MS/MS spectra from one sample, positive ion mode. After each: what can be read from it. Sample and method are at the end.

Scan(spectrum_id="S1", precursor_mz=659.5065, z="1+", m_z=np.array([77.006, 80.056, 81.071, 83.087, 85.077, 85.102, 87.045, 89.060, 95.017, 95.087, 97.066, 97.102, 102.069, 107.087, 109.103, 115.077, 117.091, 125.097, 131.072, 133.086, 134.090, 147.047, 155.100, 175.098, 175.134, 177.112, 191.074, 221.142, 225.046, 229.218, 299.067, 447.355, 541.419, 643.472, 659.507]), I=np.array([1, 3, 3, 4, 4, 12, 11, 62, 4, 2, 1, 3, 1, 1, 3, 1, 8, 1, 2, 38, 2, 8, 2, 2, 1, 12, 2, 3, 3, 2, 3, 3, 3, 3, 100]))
Tentatively CCCCCCCCCCCCCCCOCC(C)OCC(C)OCC(C)OCC(C)OCCOCCOCCOCCO or a related isomer (C35H72O9, [M+Na]+). Class: Organooxygen compounds. Another ion of the same compound would help confirm this. Observed at 378 s.
Annotated peaks: 85.102: C6H13+; 87.045: C4H7O2+; 117.091: C6H13O2+; 659.507: precursor

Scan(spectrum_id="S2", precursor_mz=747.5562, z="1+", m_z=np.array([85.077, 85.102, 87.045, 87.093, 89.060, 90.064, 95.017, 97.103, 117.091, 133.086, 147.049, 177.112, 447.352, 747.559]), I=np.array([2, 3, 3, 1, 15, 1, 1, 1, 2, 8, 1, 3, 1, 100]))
Ion C39H80NaO11+, likely [M+Na]+ of C39H80O11; structure open. Another ion of the same compound would help confirm this. Observed at 371 s.
Annotated peaks: 85.102: C6H13+; 117.091: C6H13O2+; 747.559: precursor

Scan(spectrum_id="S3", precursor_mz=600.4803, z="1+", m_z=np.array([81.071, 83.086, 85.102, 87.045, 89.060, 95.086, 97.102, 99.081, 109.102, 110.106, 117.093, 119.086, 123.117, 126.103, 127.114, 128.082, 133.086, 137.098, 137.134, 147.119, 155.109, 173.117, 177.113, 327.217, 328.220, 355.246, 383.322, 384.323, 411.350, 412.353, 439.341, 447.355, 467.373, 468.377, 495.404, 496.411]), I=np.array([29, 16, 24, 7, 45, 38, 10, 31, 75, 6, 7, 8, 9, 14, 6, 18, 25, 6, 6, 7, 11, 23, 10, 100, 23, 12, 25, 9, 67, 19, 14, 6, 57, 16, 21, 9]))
Tentative composition C34H66NO7+. Observed at 399 s.
Annotated peaks: 81.071: C6H9+; 83.086: C6H11+; 85.102: C6H13+; 95.086: C7H11+; 97.102: C7H13+; 99.081: C6H11O+; 109.102: C8H13+; 119.086: C9H11+; 123.117: C9H15+; 173.117: C9H17O3+; 327.217: C18H31O5+; 439.341: C26H47O5+; 467.373: C28H51O5+; 495.404: C30H55O5+

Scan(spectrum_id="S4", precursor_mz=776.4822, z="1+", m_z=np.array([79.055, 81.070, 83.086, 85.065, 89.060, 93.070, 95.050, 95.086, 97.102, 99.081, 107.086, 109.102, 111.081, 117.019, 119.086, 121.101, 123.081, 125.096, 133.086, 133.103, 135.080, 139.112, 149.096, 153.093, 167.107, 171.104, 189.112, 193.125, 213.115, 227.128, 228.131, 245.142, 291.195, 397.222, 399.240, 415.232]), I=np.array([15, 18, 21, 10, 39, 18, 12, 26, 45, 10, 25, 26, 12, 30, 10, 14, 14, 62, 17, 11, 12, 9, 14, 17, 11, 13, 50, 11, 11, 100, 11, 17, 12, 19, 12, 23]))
Ion C39H70NO14+, likely [M+NH4]+ of C39H66O14; structure open. Observed at 308 s.
Annotated peaks: 79.055: C6H7+; 81.070: C6H9+; 83.086: C6H11+; 85.065: C5H9O+; 89.060: C4H9O2+; 93.070: C7H9+; 95.050: C6H7O+; 95.086: C7H11+; 97.102: C7H13+; 99.081: C6H11O+; 107.086: C8H11+; 109.102: C8H13+; 111.081: C7H11O+; 117.019: C4H5O4+; 119.086: C9H11+; 121.101: C9H13+; 125.096: C8H13O+; 133.086: C6H13O3+; 135.080: C9H11O+; 139.112: C9H15O+; 149.096: C10H13O+; 167.107: C10H15O2+; 171.104: C12H13N+•; 189.112: C9H17O4+; 213.115: C14H15NO+•; 227.128: C12H19O4+; 291.195: C18H27O3+; 397.222: C21H33O7+; 399.240: C24H33NO4+•; 415.232: C21H35O8+

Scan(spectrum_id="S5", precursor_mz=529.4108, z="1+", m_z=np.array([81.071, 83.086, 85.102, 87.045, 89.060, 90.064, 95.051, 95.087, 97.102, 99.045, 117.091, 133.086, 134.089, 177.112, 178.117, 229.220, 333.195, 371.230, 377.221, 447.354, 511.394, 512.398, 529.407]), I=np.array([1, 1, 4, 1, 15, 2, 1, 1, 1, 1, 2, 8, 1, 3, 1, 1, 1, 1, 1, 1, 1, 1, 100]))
Small ions: 133.086 C6H13O3+, 117.091 C6H13O2+, 97.102 C7H13+, 89.060 C4H9O2+, 85.102 C6H13+, 83.086 C6H11+. Possible markers: 133.086 (polyethylene glycol unit), 89.060 (polyethylene glycol unit). Formula candidates: C30H57O7+ 0.47. Observed at 357 s.

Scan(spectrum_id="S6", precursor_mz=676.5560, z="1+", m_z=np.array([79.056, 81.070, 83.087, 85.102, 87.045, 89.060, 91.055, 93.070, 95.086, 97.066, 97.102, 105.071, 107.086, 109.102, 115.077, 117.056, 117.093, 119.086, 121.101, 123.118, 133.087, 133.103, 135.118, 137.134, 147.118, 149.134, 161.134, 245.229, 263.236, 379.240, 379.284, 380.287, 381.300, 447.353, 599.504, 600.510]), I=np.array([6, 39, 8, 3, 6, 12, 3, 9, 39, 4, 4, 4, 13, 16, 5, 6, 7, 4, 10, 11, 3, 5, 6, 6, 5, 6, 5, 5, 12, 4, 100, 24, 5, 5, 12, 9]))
Small ions: 121.101 C9H13+, 109.102 C8H13+, 107.086 C8H11+, 95.086 C7H11+, 93.070 C7H9+, 89.060 C4H9O2+, 81.070 C6H9+. Observed at 404 s.

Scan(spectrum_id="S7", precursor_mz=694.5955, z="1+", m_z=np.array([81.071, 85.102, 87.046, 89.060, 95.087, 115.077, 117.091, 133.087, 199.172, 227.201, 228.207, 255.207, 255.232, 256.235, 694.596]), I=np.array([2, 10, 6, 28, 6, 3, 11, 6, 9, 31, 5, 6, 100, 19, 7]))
Small ions: 117.091 C6H13O2+, 89.060 C4H9O2+, 85.102 C6H13+. Possible markers: 89.060 (polyethylene glycol unit). Observed at 418 s.

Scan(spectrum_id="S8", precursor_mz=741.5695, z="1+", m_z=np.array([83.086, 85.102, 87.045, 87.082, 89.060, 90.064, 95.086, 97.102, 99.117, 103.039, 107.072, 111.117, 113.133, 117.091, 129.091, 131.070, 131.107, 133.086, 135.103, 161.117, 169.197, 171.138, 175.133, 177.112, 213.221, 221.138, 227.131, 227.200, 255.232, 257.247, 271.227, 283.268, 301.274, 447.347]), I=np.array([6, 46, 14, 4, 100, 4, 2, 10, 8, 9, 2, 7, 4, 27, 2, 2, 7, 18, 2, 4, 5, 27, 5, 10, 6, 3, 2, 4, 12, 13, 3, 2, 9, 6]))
Ion C39H81O12+, likely [M+H]+ of C39H80O12; structure open. Observed at 354 s.
Possible structures for C39H80O12 [M+H]+ (probability): CCCCCCCCCCCCOCCOCCOCCOCCOCCOCCOCCOCCOCCOCCOCCOCC(C)CC, p=0.15; CCCCCCCCCCCCOCCOCCOCCOCCOCCOCCOCCOCCOCCOCCOCCOCCCCC, p=0.12; CCCCCCCCCCCCOCC(C)OCC(C)OCC(C)OCC(C)OCC(C)OCCOCCOCCOCCOCCOCCO, p=0.05; none of these, p=0.68
Annotated peaks: 83.086: C6H11+; 85.102: C6H13+; 87.045: C4H7O2+; 89.060: C4H9O2+; 97.102: C7H13+; 99.117: C7H15+; 103.039: C4H7O3+; 111.117: C8H15+; 117.091: C6H13O2+; 131.107: C7H15O2+; 133.086: C6H13O3+; 171.138: C10H19O2+; 175.133: C9H19O3+; 177.112: C8H17O4+; 213.221: C14H29O+; 227.200: C14H27O2+; 255.232: C16H31O2+; 257.247: C16H33O2+; 301.274: C18H37O3+

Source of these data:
Listed for the study as a whole: Homo sapiens, environmental samples
Instrument: Orbitrap (Q-Exactive)
Study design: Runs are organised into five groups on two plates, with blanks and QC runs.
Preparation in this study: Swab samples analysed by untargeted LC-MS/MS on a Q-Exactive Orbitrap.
Material: swab
MassIVE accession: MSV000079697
